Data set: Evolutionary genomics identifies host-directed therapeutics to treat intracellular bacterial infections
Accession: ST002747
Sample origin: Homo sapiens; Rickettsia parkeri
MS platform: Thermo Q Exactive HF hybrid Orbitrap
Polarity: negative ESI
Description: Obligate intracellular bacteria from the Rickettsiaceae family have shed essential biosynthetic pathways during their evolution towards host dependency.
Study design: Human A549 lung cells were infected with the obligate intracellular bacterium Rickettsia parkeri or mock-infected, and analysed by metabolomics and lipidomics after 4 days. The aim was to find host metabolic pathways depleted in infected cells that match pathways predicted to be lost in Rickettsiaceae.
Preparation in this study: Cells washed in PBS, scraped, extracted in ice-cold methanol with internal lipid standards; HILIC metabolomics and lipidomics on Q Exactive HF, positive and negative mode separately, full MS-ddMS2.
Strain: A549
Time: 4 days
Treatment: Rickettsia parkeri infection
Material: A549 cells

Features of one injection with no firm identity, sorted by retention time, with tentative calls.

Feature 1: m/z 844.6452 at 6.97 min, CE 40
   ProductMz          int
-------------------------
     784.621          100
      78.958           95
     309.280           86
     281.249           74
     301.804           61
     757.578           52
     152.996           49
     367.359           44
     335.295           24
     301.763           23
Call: Tentative composition C47H91NO9P-. (p = 0.66).
Assigned peaks: 784.621 C45H87NO7P- (C2H4O2 lost) | 757.578 C46H80NO5P-• | 367.359 C24H47O2- | 335.295 C22H39O2- | 309.280 C20H37O2- | 281.249 C18H33O2- | 152.996 C3H6O5P-

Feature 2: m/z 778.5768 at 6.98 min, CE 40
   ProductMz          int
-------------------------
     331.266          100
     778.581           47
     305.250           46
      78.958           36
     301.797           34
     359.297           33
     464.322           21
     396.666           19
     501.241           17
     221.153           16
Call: Tentative composition C45H81NO7P-. This ion alone may not settle the call.

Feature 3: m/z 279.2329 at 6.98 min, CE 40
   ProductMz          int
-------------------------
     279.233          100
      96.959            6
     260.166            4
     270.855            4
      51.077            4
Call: Tentative composition C18H31O2-. This scan alone may not settle the call.

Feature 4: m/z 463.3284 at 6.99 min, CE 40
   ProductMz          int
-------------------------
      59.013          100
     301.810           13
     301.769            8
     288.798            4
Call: Tentative composition C24H47O8-. This scan alone may not settle the call.

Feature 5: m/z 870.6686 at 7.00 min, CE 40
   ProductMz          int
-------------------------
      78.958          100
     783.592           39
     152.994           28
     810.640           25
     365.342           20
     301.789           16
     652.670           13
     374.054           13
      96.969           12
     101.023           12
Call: Tentative composition C49H92NO11-. This scan alone may not settle the call. Some main peaks are unassigned, so the spectrum may be mixed.

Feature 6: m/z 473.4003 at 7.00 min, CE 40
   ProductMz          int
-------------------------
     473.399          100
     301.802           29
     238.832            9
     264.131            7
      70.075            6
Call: Tentative composition C31H53O3-. This scan alone may not settle the call.

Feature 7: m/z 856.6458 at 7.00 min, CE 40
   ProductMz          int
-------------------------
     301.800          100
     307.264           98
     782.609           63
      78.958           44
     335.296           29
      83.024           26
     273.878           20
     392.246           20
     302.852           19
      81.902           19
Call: Ion formula C48H91NO9P-; adduct and structure open. This scan alone may not settle the call.

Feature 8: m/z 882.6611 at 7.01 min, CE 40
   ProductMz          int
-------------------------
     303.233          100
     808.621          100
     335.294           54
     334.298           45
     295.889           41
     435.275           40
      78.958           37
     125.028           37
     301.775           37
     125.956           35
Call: A weak lead: PE O-44:4, C49H92NO7P, [M+HCOO]-. (p = 0.61).
Assigned peaks: 808.621 C47H87NO7P- (C3H6O2 lost) | 435.275 C25H39O6- | 335.294 C22H39O2- | 303.233 C20H31O2-

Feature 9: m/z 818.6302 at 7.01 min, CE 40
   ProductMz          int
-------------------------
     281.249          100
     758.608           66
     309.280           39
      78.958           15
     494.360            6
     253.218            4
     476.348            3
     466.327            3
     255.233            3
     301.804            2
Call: A weak lead: PC O-36:1, C44H88NO7P, [M+HCOO]-. (p = 0.61).
Assigned peaks: 758.608 C43H85NO7P- (C2H4O2 lost) | 494.360 C25H53NO6P- | 309.280 C20H37O2- | 281.249 C18H33O2- | 253.218 C16H29O2-

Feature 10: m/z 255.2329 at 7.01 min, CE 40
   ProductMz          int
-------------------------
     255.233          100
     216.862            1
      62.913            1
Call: Tentative composition C16H31O2-. This scan alone may not settle the call.

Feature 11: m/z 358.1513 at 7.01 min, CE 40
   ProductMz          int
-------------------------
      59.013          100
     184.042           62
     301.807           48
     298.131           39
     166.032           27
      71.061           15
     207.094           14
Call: Tentative composition C16H24NO8-. Some main peaks are unassigned, so the spectrum may be mixed.

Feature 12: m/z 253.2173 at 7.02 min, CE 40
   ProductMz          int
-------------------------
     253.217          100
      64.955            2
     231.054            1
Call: Tentative composition C16H29O2-. This scan alone may not settle the call.

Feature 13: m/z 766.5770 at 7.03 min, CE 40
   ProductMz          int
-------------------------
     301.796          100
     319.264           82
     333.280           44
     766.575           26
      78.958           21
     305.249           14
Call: Ion formula C44H81NO7P-; adduct and structure open. Likely class: Glycerophospholipids. (p = 0.99).
Assigned peaks: 766.575 C44H81NO7P- (precursor) | 333.280 C22H37O2- | 319.264 C21H35O2- | 78.958 O3P-

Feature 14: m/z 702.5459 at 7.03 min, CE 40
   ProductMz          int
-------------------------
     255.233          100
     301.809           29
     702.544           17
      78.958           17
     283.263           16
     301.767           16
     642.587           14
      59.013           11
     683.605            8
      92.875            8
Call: No formula scored well. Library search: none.

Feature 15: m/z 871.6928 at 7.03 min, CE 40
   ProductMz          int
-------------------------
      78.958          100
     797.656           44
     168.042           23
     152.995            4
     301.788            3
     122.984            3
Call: C49H96N2O8P-; most likely C47H93N2O6P as [M+CH3COO]-. No structure assigned.

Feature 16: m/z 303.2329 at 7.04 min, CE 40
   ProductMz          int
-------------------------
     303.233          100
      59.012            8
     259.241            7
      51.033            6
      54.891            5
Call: Ion formula C20H31O2-; adduct and structure open. This scan alone may not settle the call.

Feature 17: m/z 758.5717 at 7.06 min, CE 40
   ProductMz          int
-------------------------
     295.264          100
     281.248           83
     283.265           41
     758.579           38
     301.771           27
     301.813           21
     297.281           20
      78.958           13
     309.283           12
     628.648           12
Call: C42H81NO8P-; most likely C42H82NO8P as [M-H]-. No structure assigned. Likely class: Glycerophospholipids. This scan alone may not settle the call. (p = 0.92).
Assigned peaks: 758.579 C42H81NO8P- (precursor) | 295.264 C19H35O2- | 281.248 C18H33O2- | 78.958 O3P-

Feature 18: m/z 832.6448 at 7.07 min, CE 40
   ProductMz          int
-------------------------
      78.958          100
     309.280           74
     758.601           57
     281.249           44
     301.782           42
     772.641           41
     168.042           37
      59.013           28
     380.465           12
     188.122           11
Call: Ion formula C46H91NO9P-; adduct and structure open. This scan alone may not settle the call.

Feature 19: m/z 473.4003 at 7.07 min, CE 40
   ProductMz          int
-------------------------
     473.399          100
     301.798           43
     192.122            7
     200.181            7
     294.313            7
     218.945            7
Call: Tentative composition C31H53O3-. This scan alone may not settle the call.

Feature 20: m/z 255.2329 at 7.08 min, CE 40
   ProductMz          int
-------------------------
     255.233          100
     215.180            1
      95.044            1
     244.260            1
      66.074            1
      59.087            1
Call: Tentative composition C16H31O2-. This scan alone may not settle the call.

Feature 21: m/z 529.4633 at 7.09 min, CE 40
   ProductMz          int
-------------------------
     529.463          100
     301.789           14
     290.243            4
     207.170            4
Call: Tentative composition C35H61O3-. This scan alone may not settle the call.

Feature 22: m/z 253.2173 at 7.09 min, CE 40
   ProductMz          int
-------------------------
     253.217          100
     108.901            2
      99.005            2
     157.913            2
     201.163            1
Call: Tentative composition C16H29O2-. May be an in-source fragment.

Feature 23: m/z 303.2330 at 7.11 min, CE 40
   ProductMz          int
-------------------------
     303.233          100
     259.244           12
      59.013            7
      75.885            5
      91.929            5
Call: Tentative composition C20H31O2-. May be an in-source fragment.

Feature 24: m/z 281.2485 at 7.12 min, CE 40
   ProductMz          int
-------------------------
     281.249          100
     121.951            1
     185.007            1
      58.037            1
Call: Tentative composition C18H33O2-. This scan alone may not settle the call.

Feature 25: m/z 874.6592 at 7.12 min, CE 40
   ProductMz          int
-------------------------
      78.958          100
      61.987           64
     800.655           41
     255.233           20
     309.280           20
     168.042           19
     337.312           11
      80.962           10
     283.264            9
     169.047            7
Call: Tentative composition C48H93NO10P-. This scan alone may not settle the call. The spectrum may be mixed.

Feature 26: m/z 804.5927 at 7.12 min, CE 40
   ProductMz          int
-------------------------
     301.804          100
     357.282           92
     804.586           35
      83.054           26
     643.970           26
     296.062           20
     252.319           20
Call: Tentative composition C47H83NO7P-. Some main peaks are unassigned, so the spectrum may be mixed.

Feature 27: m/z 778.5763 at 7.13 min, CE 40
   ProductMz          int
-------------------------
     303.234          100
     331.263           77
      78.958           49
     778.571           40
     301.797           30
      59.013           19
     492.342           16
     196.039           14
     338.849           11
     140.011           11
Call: Likely the lipid PE 40:3 (C45H84NO8P, [M-H-H2O]-). This ion alone may not settle the call. (p = 0.72).
Assigned peaks: 778.571 C45H81NO7P- (precursor) | 331.263 C22H35O2- | 196.039 C5H11NO5P- | 140.011 C2H7NO4P- | 78.958 O3P-

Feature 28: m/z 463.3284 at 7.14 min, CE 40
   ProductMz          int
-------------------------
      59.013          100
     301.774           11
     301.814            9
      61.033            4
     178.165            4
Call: Tentative composition C24H47O8-. This scan alone may not settle the call.

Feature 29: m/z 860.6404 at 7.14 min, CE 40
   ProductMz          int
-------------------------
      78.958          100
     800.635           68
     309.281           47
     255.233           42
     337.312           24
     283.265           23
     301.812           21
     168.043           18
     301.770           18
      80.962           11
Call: Tentative composition C47H91NO10P-. This scan alone may not settle the call.

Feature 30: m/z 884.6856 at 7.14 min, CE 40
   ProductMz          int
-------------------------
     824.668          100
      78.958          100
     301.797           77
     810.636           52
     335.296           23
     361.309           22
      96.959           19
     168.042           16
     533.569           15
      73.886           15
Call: Ion formula C50H94NO11-; adduct and structure open. Some main peaks are unassigned, so the spectrum may be mixed.

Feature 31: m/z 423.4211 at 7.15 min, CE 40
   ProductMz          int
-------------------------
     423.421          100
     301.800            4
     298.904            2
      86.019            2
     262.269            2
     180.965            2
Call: Tentative composition C28H55O2-.

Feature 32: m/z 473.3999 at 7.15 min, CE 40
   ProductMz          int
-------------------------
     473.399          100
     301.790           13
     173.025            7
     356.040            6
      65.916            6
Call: Tentative composition C31H53O3-. This scan alone may not settle the call.

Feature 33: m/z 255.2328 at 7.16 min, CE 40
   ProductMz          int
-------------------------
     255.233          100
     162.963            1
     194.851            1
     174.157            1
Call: Tentative composition C16H31O2-. This scan alone may not settle the call.

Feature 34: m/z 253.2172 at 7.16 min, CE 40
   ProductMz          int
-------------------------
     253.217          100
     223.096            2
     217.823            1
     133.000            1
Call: Tentative composition C16H29O2-. This scan alone may not settle the call.
